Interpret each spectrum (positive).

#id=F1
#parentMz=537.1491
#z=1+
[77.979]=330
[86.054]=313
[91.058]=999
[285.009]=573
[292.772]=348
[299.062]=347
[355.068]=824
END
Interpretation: Likely siloxane background ion. Elutes at 78 s.

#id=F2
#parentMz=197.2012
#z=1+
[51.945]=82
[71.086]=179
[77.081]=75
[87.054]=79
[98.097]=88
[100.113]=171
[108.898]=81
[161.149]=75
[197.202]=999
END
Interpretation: Composition C12H25N2+; not identified further. This scan alone may not settle the call. Elutes at 78 s.
Peaks:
  71.086 = C5H11+
  98.097 = C6H12N+
  100.113 = C6H14N+
  197.202 = C12H25N2+ (precursor)

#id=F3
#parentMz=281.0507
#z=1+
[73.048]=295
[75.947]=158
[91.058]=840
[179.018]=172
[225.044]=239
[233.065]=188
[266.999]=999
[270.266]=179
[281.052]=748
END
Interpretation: Likely siloxane background ion. Elutes at 79 s.

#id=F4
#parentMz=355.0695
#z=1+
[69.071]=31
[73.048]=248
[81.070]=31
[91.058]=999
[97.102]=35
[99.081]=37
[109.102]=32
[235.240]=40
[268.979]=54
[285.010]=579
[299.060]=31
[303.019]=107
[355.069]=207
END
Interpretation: Likely siloxane background ion. Elutes at 79 s.

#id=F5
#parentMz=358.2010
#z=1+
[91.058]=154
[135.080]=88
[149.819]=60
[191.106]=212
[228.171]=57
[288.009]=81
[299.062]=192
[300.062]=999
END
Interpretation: Best ion formula, uncertain: C21H28NO4+. Much of the strong signal is not assigned to this ion. Elutes at 80 s.

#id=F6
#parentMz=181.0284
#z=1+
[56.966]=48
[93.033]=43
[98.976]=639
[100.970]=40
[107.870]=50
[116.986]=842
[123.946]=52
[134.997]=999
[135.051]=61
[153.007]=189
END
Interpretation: Probably not a sample metabolite as such: calcium adduct ion, CaC6H9N2O2+. Elutes at 80 s.

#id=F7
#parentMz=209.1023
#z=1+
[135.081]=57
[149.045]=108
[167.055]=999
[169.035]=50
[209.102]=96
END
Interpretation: Best ion formula, uncertain: C8H17O6+. Elutes at 80 s.
Peaks:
  149.045 = C5H9O5+
  167.055 = C5H11O6+
  209.102 = C8H17O6+ (precursor)
Chance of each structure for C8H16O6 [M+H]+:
  propan-2-yl (2S,3R,4R)-2,3,4,5-tetrahydroxypentanoate, CC(C)OC(=O)C(O)C(O)C(O)CO (0.19)
  not listed (0.81)

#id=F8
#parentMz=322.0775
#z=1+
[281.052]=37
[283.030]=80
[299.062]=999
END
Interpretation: Likely siloxane background ion. Elutes at 81 s.

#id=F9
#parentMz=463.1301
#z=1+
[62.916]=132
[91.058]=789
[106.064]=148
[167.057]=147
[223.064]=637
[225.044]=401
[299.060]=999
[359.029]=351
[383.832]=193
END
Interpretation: Best ion formula, uncertain: C23H22F3N2O3S+. Likely class: Organooxygen compounds. Elutes at 81 s.
Peaks:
  91.058 = C4H11S+
  299.060 = C14H12F3NOS+•
  359.029 = C17H9F2N2O3S+

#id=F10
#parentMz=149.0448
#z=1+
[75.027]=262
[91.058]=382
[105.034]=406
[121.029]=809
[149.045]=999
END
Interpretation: Best ion formula, uncertain: C5H9O5+. This ion alone may not settle the call. Elutes at 81 s.

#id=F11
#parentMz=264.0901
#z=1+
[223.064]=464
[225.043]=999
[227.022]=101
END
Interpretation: Likely siloxane background ion. Elutes at 81 s.

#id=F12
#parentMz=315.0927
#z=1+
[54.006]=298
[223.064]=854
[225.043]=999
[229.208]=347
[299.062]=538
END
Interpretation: Likely siloxane background ion. This scan alone may not settle the call. Elutes at 81 s.

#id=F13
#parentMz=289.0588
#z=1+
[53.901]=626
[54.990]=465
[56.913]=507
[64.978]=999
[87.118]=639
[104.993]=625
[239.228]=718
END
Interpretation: Best ion formula, uncertain: C11H14ClN2O5+. This scan alone may not settle the call. Much of the strong signal is not assigned to this ion. Elutes at 81 s.

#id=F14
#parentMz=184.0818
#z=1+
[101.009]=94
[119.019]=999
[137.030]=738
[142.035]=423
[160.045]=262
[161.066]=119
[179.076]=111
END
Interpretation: Probably not a sample metabolite as such: magnesium adduct ion, MgC7H14NO3+. Elutes at 82 s.

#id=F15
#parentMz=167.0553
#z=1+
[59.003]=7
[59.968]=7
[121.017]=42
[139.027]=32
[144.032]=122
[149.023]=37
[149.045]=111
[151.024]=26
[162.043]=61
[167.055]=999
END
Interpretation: Composition C5H11O6+; not identified further. Elutes at 82 s.

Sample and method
Source: Homo sapiens
MS platform: Thermo Scientific Q Exactive Orbitrap
Treatment: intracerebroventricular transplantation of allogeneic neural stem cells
Method: lipidomics positive mode
Clinical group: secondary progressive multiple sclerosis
Time: 12 months after transplantation
Material: cerebrospinal fluid
This injection: time group: FU12
Dataset: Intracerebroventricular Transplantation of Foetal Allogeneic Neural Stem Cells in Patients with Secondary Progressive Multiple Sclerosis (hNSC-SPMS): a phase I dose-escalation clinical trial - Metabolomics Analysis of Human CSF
